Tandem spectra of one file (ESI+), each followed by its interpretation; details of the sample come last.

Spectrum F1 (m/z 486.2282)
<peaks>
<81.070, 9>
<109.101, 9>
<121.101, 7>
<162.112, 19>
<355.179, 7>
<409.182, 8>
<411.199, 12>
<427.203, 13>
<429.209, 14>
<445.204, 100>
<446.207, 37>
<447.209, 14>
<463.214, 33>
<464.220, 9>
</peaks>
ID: Losses from the precursor: C2H5NO2 to 411.199. Low-mass fragments fit 121.101 C9H13+, 109.101 C8H13+, 81.070 C6H9+. No formula scored well. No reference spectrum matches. Retention 4.9 min.

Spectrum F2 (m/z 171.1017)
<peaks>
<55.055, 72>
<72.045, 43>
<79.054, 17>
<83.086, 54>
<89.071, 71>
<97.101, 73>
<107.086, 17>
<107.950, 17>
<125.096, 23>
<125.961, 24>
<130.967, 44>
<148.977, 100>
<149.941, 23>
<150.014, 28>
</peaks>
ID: Ion formula C9H15O3+; adduct and structure open. Another ion of the same compound would help confirm this. Retention 2.8 min.

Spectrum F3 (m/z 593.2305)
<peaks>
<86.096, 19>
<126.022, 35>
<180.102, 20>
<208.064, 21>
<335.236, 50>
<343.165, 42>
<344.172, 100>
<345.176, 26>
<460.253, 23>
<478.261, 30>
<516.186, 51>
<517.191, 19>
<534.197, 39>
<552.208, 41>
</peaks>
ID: Low-mass fragments fit 86.096 C5H12N+. No formula scored well. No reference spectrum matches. Retention 3.5 min.

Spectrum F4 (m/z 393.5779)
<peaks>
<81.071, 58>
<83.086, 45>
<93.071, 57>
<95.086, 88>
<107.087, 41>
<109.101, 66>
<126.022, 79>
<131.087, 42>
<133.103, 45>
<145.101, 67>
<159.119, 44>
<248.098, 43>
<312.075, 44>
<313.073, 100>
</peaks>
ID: Low-mass fragments fit 145.101 C11H13+, 109.101 C8H13+, 95.086 C7H11+, 93.071 C7H9+, 83.086 C6H11+, 81.071 C6H9+. No formula scored well. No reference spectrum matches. Retention 3.6 min.

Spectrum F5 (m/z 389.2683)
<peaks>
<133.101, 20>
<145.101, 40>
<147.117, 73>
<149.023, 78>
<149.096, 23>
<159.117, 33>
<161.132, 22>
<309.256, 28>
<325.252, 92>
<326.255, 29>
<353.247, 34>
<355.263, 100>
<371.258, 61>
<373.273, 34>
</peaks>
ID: Ion formula C24H37O4+; adduct and structure open. Confidence 1.00. Retention 4.9 min.
Peaks: 371.258: C24H35O3+ | 353.247: C24H33O2+ | 325.252: C23H33O+ | 309.256: C23H33+ | 161.132: C12H17+ | 159.117: C12H15+ | 149.096: C10H13O+ | 149.023: C8H5O3+ | 147.117: C11H15+ | 145.101: C11H13+ | 133.101: C10H13+

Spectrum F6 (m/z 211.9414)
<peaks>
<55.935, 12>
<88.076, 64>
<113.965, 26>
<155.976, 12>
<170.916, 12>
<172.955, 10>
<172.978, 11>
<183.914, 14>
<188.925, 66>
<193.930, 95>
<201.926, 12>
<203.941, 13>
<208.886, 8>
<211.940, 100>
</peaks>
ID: Best ion formula, uncertain: C3H3NO6PS+. Retention 8.7 min.

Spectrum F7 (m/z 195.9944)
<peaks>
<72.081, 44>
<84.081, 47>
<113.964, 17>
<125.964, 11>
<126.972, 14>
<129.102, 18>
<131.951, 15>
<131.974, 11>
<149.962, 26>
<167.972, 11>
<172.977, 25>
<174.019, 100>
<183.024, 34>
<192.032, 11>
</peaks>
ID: No formula scored well. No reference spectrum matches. Retention 2.1 min.

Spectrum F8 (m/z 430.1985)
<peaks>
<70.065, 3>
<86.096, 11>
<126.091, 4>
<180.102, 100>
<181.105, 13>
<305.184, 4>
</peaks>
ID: Low-mass fragments fit 86.096 C5H12N+. Formula candidates: C22H28N3O6+, score 0.12. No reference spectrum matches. Retention 2.9 min.

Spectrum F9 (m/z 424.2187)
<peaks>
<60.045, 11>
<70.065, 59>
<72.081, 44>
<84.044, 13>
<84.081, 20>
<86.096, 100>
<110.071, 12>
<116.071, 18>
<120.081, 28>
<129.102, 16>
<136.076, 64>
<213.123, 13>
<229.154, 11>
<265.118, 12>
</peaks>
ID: Best ion formula, uncertain: C17H31N5NaO6+. Confidence 0.70. Retention 2.2 min.
Peaks: 229.154: C11H21N2O3+ | 136.076: C8H10NO+ | 129.102: C6H13N2O+ | 120.081: C8H10N+ | 116.071: C5H10NO2+ | 110.071: C5H8N3+ | 86.096: C5H12N+ | 84.081: C5H10N+ | 84.044: C4H6NO+ | 72.081: C4H10N+ | 70.065: C4H8N+ | 60.045: C2H6NO+

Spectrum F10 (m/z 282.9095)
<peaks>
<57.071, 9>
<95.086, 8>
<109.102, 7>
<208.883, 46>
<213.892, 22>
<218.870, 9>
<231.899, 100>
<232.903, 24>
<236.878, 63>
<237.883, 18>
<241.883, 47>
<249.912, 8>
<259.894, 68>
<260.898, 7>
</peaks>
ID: Likely inorganic or metal-containing ion. Confidence 0.80. Retention 8.4 min.

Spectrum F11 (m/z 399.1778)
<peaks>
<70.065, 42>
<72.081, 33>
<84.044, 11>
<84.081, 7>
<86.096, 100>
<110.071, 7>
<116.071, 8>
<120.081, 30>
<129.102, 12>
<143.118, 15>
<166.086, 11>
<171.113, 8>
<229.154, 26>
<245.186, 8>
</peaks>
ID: Low-mass fragments fit 120.081 C8H10N+, 116.071 C5H10NO2+, 86.096 C5H12N+, 84.081 C5H10N+, 84.044 C4H6NO+, 72.081 C4H10N+, 70.065 C4H8N+. No formula scored well. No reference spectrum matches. Retention 2.6 min.

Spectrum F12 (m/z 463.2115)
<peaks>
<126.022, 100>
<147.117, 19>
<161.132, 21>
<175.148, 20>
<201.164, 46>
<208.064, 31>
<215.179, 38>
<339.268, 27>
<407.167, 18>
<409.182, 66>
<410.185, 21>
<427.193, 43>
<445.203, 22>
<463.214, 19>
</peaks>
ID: Losses from the precursor: H2O to 445.203, 2 H2O to 427.193, 3 H2O to 409.182. Low-mass fragments fit 161.132 C12H17+, 147.117 C11H15+. No formula scored well. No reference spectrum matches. Retention 4.4 min.

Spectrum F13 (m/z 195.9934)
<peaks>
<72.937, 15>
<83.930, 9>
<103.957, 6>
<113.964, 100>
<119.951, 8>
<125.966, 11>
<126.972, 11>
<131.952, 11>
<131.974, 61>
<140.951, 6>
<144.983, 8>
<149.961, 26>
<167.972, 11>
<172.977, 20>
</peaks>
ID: Likely inorganic or metal-containing ion. Confidence 0.80. Retention 4.6 min.

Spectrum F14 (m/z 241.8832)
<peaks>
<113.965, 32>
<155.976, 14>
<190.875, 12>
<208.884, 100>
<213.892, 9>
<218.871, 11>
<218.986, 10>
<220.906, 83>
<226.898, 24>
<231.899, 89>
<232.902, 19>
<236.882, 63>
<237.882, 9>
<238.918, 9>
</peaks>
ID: Likely inorganic or metal-containing ion. Confidence 0.80. Retention 8.4 min.

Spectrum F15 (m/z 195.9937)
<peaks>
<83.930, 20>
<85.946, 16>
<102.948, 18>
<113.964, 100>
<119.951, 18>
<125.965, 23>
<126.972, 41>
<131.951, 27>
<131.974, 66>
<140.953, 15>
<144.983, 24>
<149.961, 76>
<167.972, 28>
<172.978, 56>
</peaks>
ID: Likely inorganic or metal-containing ion. Confidence 0.80. Retention 3.0 min.

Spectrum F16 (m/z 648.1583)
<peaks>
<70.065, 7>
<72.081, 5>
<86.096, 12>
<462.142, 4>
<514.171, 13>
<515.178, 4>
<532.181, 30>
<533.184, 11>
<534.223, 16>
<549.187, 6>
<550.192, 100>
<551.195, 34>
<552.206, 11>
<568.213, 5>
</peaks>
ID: Low-mass fragments fit 86.096 C5H12N+, 72.081 C4H10N+, 70.065 C4H8N+. No formula scored well. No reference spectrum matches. Retention 3.2 min.

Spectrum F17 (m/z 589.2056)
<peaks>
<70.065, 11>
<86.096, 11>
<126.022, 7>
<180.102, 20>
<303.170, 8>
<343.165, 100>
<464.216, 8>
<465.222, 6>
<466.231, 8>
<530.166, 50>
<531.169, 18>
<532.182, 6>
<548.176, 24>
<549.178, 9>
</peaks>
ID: Low-mass fragments fit 86.096 C5H12N+, 70.065 C4H8N+. No formula scored well. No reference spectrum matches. Retention 3.6 min.

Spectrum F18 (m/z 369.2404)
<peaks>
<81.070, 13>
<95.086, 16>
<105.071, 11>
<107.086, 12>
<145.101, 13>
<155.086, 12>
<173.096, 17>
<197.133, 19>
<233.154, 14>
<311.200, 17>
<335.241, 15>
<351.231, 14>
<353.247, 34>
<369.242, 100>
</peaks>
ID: Ion formula C24H33O3+; adduct and structure open. Confidence 0.99. Retention 4.6 min.
Structure candidates, most likely first: 12alpha-hydroxy-3-oxochola-4,6-dien-24-oate, CC(CCC(=O)O)C1CCC2C3C=CC4=CC(=O)CCC4(C)C3CC(O)C12C as [M+H-H2O]+: 0.23 | CC1C2C3C=CC4=CC(=O)CCC4(C)C3CCC2(C)C2(CCC(=O)O2)C1C as [M+H]+: 0.04 | CC(C=CC(=O)O)C1CCC2C3C=CC4=CC(=O)CCC4(C)C3CCC12C as [M+H]+: 0.04 | CC(CCC(=O)O)C1CCC2C3C(=O)C=C4C=C(O)CCC4(C)C3CCC12C as [M+H-H2O]+: 0.03 | something else: 0.66
Peaks: 369.242: precursor | 351.231: C24H31O2+ | 311.200: C21H27O2+ | 233.154: C15H21O2+ | 197.133: C15H17+ | 173.096: C12H13O+ | 155.086: C12H11+ | 145.101: C11H13+ | 107.086: C8H11+ | 105.071: C8H9+ | 95.086: C7H11+ | 81.070: C6H9+

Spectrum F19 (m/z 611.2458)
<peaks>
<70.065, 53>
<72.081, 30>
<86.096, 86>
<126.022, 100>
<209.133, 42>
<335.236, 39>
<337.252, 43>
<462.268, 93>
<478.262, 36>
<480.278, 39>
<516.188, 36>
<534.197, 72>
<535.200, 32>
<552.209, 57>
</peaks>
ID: Low-mass fragments fit 86.096 C5H12N+, 72.081 C4H10N+, 70.065 C4H8N+. No formula scored well. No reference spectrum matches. Retention 3.1 min.

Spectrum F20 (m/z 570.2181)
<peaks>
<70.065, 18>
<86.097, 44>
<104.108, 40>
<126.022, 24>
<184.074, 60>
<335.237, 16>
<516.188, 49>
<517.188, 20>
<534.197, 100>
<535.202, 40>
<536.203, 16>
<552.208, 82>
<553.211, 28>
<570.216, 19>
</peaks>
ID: Losses from the precursor: H2O to 552.208, 2 H2O to 534.197, 3 H2O to 516.188. Low-mass fragments fit 104.108 C5H14NO+, 86.097 C5H12N+, 70.065 C4H8N+. Formula candidates: C19H41NO16P+, score 0.15. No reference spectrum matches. Retention 3.2 min.

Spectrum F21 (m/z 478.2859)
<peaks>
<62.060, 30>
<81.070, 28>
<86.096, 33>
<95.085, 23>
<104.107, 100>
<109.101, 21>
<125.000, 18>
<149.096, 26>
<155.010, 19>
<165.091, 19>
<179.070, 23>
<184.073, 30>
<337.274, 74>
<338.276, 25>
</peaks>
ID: Low-mass fragments fit 109.101 C8H13+, 104.107 C5H14NO+, 95.085 C7H11+, 86.096 C5H12N+, 81.070 C6H9+, 62.060 C2H8NO+. No formula scored well. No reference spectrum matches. Retention 5.1 min.

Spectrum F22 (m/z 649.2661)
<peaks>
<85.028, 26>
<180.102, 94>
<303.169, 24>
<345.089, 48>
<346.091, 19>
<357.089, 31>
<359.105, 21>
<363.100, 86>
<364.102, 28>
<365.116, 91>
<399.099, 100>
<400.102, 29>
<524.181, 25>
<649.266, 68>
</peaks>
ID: Low-mass fragments fit 85.028 C4H5O2+. No formula scored well. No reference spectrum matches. Retention 4.6 min.

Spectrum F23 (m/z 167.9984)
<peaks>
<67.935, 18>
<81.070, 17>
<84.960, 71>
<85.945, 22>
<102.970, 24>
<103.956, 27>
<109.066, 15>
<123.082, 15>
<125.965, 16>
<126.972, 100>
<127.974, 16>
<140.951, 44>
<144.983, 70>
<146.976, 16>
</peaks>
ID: No formula scored well. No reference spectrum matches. Retention 3.6 min.

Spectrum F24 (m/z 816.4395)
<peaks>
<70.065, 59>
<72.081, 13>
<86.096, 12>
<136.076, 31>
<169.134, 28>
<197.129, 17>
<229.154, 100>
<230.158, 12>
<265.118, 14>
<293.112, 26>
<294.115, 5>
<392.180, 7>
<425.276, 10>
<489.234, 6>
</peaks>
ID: Low-mass fragments fit 86.096 C5H12N+, 72.081 C4H10N+, 70.065 C4H8N+. No formula scored well. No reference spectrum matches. Retention 3.0 min.

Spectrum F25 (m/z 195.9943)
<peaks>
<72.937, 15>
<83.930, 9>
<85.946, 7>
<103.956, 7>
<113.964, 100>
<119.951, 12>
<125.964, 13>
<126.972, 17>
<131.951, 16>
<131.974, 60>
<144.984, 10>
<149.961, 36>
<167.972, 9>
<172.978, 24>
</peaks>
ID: Likely inorganic or metal-containing ion. Confidence 0.80. Retention 4.2 min.

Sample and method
Source: Mus musculus
Instrument: Q-Exactive
Study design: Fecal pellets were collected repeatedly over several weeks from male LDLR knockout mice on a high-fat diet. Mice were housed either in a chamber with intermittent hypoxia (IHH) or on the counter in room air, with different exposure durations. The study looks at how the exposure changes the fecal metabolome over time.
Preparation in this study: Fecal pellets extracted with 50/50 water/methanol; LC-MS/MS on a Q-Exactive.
Sample: setting: In chamber; cage: 1; genotype: LDLR knockout; extract: 50/50 water/methanol; latitude and longitude as deposited: 32.84 N, 117.26 W; treatment: intermittent hypoxia (IHH); dose: 8 weeks; time: collection 9; material: feces; medium: high-fat diet
Project: Mouse Fecal Metabolites
Tags: Mouse, Fecal, Feces
Accession: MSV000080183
